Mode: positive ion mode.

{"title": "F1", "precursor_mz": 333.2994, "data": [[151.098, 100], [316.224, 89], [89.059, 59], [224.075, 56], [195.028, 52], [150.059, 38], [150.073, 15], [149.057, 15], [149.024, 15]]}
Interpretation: Tentative composition C19H41O4+. tR 141 s.

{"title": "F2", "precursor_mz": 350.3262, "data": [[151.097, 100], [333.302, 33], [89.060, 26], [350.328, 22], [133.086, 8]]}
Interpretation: Tentatively 2-[2-(2-tridecoxyethoxy)ethoxy]ethanol, CCCCCCCCCCCCCOCCOCCOCCO or a related isomer (C19H40O4, [M+NH4]+). tR 142 s.
Annotated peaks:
151.097 = C6H15O4+
333.302 = C19H41O4+
350.328 = C19H44NO4+ precursor
Candidates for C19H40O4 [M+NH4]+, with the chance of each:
2-[2-(2-tridecoxyethoxy)ethoxy]ethanol, CCCCCCCCCCCCCOCCOCCOCCO, p=0.51
none of these, p=0.49

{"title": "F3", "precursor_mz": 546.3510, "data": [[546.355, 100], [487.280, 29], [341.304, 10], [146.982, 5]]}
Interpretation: Probably LPC 18:0, C26H54NO7P, as [M+Na]+. tR 142 s.
Annotated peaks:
146.982 = C2H5NaO4P+
341.304 = C21H41O3+
487.280 = C23H45NaO7P+
546.355 = C26H54NNaO7P+ precursor

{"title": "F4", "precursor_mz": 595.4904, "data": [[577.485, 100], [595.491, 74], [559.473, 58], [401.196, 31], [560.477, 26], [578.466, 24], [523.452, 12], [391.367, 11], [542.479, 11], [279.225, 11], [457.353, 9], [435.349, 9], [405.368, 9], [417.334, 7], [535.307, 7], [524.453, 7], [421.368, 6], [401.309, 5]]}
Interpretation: Ion C36H67O6+, likely [M+H]+ of C36H66O6; structure open. A better scan would help confirm this. tR 142 s.
Annotated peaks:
421.368 = C27H49O3+
435.349 = C27H47O4+
457.353 = C26H49O6+
523.452 = C36H59O2+
559.473 = C36H63O4+
577.485 = C36H65O5+
595.491 = C36H67O6+ precursor
Candidates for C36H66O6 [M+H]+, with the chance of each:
CCCCCCC(O)CC=CCCCCCCC(C(=O)O)C(=CCC(O)CCCCCC)CCCCCCCC(=O)O, p=0.04
CCCCCCC(O)CC=CCCCCCCC(C(=O)O)C(=CCCCCCCCCO)CCCCCCCC(=O)O, p=0.03
none of these, p=0.93

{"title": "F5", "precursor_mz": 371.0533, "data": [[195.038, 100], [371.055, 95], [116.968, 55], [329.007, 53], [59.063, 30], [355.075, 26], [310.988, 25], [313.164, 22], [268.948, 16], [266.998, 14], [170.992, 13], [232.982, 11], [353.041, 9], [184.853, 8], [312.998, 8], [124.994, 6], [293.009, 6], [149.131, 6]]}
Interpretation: Likely metal adduct ion. A better scan would help confirm this. tR 144 s.

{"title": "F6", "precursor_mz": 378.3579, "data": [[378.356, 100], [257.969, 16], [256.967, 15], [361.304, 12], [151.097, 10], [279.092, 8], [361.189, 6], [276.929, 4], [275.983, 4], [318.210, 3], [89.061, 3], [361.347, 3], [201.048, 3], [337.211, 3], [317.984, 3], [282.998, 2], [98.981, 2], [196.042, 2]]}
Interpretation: No formula scored well. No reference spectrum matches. tR 145 s.

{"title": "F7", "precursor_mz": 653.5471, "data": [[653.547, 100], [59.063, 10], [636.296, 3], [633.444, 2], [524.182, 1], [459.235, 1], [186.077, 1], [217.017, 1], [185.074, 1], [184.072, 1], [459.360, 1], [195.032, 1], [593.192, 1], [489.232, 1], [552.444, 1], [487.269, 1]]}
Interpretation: Tentative composition C38H73N2O6+. Another ion of the same compound would help confirm this. tR 146 s.

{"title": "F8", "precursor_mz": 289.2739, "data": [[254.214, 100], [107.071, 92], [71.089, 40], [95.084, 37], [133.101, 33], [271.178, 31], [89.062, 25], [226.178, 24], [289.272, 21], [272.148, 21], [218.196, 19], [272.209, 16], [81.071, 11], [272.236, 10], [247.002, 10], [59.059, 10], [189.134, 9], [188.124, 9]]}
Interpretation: Tentative composition C17H37O3+. A better scan would help confirm this. tR 147 s.

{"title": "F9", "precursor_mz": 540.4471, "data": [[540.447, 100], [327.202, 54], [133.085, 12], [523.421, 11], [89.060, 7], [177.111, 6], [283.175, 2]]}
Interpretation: Ion C28H62NO8+, likely [M+NH4]+ of C28H58O8; structure open. tR 150 s.
Annotated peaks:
283.175 = C12H27O7+
327.202 = C14H31O8+
523.421 = C28H59O8+
540.447 = C28H62NO8+ precursor
Candidates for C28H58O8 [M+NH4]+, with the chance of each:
CCCCCCCCCCCCCCOCCOCCOCCOCCOCCOCCOCCO, p=0.26
CCCCCCCCCCCCC(C)OCCOCCOCCOCCOCCOCCOCCO (in silico), p=0.06
none of these, p=0.68

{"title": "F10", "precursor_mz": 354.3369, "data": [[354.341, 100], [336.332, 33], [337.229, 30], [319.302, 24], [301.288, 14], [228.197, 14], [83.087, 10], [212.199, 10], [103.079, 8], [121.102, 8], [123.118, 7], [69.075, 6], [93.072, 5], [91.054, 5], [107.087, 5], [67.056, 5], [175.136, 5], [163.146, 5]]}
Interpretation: Losses from the precursor: H2O + NH3 to 319.302. Small ions: 123.118 C9H15+, 121.102 C9H13+, 107.087 C8H11+, 91.054 C7H7+, 83.087 C6H11+. Possible markers: 91.054 (benzyl or tropylium). No formula scored well. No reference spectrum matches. tR 159 s.

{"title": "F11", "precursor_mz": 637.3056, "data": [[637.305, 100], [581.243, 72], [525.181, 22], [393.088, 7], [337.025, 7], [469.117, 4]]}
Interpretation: Tentative composition C33H51O8P2+. Another ion of the same compound would help confirm this. tR 160 s.
Annotated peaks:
393.088 = C15H23O8P2+
469.117 = C21H27O8P2+
525.181 = C25H35O8P2+
581.243 = C29H43O8P2+
637.305 = C33H51O8P2+ precursor

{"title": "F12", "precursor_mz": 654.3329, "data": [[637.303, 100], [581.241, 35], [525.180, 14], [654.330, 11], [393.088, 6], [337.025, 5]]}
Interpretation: [M+NH4]+ of C33H50O8P2; best candidate, uncertain: CC(C)(C)c1ccc(OP2(=O)OCC3(CO2)COP(=O)(Oc2ccc(C(C)(C)C)cc2C(C)(C)C)OC3)c(C(C)(C)C)c1. tR 161 s.
Annotated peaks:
393.088 = C15H23O8P2+
525.180 = C25H35O8P2+
581.241 = C29H43O8P2+
637.303 = C33H51O8P2+
654.330 = C33H54NO8P2+ precursor
Candidates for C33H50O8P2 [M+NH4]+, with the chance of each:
CC(C)(C)c1ccc(OP2(=O)OCC3(CO2)COP(=O)(Oc2ccc(C(C)(C)C)cc2C(C)(C)C)OC3)c(C(C)(C)C)c1, p=0.63
none of these, p=0.37

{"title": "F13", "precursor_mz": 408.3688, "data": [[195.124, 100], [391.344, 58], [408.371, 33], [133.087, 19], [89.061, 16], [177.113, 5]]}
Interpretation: Tentatively 2-[2-[2-(2-tetradecoxyethoxy)ethoxy]ethoxy]ethanol, CCCCCCCCCCCCCCOCCOCCOCCOCCO or a related isomer (C22H46O5, [M+NH4]+). Class: Organooxygen compounds. tR 162 s.
Annotated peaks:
195.124 = C8H19O5+
391.344 = C22H47O5+
408.371 = C22H50NO5+ precursor
Candidates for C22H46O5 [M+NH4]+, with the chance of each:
2-[2-[2-(2-tetradecoxyethoxy)ethoxy]ethoxy]ethanol, CCCCCCCCCCCCCCOCCOCCOCCOCCO, p=0.51
none of these, p=0.49

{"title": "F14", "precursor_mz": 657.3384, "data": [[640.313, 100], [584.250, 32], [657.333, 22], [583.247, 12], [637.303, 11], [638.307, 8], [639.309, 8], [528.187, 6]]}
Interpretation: Losses from the precursor: NH3 to 640.313. No formula scored well. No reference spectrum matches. tR 163 s.

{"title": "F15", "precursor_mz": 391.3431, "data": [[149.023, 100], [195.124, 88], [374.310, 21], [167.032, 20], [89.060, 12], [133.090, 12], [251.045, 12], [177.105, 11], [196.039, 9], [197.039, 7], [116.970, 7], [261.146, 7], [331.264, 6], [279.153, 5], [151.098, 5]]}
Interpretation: Small ions: 89.060 C4H9O2+. No formula scored well. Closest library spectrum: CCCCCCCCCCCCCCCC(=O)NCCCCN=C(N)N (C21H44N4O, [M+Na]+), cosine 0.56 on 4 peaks; too weak to name it. tR 164 s.

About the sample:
Method: positive mode
Run type: pooled QC
Data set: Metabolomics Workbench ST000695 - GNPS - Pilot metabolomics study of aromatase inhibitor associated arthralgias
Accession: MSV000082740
